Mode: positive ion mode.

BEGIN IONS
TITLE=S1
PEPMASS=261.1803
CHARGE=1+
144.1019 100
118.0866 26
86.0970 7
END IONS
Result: Tentative composition C12H25N2O4+. RT 4.7 min. Collision energy 35.
Assigned peaks: m/z 86.0970 C5H12N+; m/z 118.0866 C5H12NO2+; m/z 144.1019 C7H14NO2+

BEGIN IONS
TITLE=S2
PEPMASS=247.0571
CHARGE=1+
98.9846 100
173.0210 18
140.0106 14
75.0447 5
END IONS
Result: Likely glycero-3-phospho-(1'-glycerol), O=P(O)(OCC(O)CO)OCC(O)CO (C6H15O8P, [M+H]+). RT 5.8 min. Collision energy 35.
Structure candidates for C6H15O8P [M+H]+, most likely first: glycero-3-phospho-(1'-glycerol), O=P(O)(OCC(O)CO)OCC(O)CO 0.72; O=P(O)(OCC(O)CO)OC(CO)CO 0.04; other 0.24
Assigned peaks: m/z 75.0447 C3H7O2+; m/z 98.9846 H4O4P+; m/z 140.0106 C6H4O4+•; m/z 173.0210 C3H10O6P+ (C3H6O2 lost)

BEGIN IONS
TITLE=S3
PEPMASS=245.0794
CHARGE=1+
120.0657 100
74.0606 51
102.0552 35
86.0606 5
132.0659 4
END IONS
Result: Small ions: 120.0657 C4H10NO3+, 102.0552 C4H8NO2+, 86.0606 C4H8NO+, 74.0606 C3H8NO+. RT 6.3 min. Collision energy 35.

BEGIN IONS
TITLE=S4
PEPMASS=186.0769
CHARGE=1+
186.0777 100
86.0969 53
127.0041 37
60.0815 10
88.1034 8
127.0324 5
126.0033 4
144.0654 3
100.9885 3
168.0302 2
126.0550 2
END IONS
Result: Mass differences fit C3H9N to 127.0041. Small ions: 60.0815 C3H10N+. RT 7.6 min. Collision energy 35.

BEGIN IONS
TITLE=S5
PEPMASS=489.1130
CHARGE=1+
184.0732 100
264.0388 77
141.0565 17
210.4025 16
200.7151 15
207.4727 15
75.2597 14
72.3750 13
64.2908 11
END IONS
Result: Ion formula C14H27N4O11P2+; adduct and structure open. RT 8.1 min. Collision energy 35.
Assigned peaks: m/z 141.0565 C10H7N+•; m/z 184.0732 C5H15NO4P+

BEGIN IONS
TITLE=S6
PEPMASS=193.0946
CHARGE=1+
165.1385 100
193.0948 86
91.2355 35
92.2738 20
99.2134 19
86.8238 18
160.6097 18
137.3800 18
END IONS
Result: Ion formula C8H14N2NaO2+; adduct and structure open. This ion alone may not settle the call. Some main peaks are unassigned, so the spectrum may be mixed. RT 8.9 min. Collision energy 35.

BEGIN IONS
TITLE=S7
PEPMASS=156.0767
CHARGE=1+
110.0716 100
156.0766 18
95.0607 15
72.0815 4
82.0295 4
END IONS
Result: Likely histidine, NC(Cc1c[nH]cn1)C(=O)O (C6H9N3O2, [M+H]+). RT 9.4 min. Collision energy 35.
Structure candidates for C6H9N3O2 [M+H]+, most likely first: histidine, NC(Cc1c[nH]cn1)C(=O)O 0.89; other 0.11
Assigned peaks: m/z 72.0815 C4H10N+ (C2N2O2 lost); m/z 82.0295 C4H4NO+ (C2H6N2O lost); m/z 95.0607 C5H7N2+ (CH3NO2 lost); m/z 110.0716 C5H8N3+ histidine immonium; m/z 156.0766 precursor

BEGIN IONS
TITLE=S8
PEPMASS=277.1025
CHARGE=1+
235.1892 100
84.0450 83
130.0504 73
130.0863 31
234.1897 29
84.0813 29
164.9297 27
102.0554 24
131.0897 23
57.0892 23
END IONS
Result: Tentative composition C10H17N2O7+. The spectrum may be mixed. RT 9.5 min. Collision energy 35.
Structure candidates for C10H16N2O7 [M+H]+, most likely first: .gamma.-Glutamyl-L-glutamic Acid, NC(CCC(=O)NC(CCC(=O)O)C(=O)O)C(=O)O 0.29; NC(CCC(=O)OC(=O)CCC(N)C(=O)O)C(=O)O 0.03; other 0.68
Assigned peaks: m/z 84.0450 C4H6NO+; m/z 84.0813 C5H10N+; m/z 102.0554 C4H8NO2+; m/z 130.0504 C5H8NO3+; m/z 130.0863 C6H12NO2+

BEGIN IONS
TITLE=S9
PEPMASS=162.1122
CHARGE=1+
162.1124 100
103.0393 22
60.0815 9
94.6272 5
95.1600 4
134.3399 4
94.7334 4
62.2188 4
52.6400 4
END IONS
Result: Ion formula C7H16NO3+; adduct and structure open. This scan alone may not settle the call. RT 13.4 min. Collision energy 35.
Assigned peaks: m/z 60.0815 C3H10N+; m/z 103.0393 C4H7O3+ (C3H9N lost); m/z 162.1124 precursor

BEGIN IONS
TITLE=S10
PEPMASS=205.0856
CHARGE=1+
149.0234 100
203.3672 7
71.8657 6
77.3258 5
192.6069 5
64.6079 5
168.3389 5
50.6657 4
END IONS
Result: Tentative composition C12H13O3+. This scan alone may not settle the call. RT 22.6 min. Collision energy 35.
Structure candidates for C12H14O4 [M+H-H2O]+, most likely first: Diethyl phthalate, CCOC(=O)c1ccccc1C(=O)OCC 0.26; Monobutyl phthalate, CCCCOC(=O)c1ccccc1C(=O)O 0.05; other 0.69
Assigned peaks: m/z 149.0234 C8H5O3+ (C4H8 lost)

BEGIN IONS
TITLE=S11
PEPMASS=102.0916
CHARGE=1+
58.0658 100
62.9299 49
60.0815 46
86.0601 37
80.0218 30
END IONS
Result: Tentative composition C5H12NO+. This spectrum alone may not be enough to confirm it. RT 24.4 min. Collision energy 35.
Assigned peaks: m/z 58.0658 C3H8N+ (C2H4O lost); m/z 60.0815 C3H10N+ (C2H2O lost); m/z 86.0601 C4H8NO+ (CH4 lost)

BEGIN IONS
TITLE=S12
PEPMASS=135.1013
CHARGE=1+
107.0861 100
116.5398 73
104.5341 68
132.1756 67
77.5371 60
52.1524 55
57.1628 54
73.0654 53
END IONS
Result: Ion formula C6H15O3+; adduct and structure open. Some main peaks are unassigned, so the spectrum may be mixed. RT 27.9 min. Collision energy 35.

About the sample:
Organism or sample type: Mus musculus
MS platform: Thermo Q Exactive Orbitrap
Method: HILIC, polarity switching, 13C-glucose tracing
Material: placenta
Genotype: wild type
Sample metadata: chromatography: HILIC; SeQuant ZIC-HILIC (150 x 2.1mm,5um)
Dataset: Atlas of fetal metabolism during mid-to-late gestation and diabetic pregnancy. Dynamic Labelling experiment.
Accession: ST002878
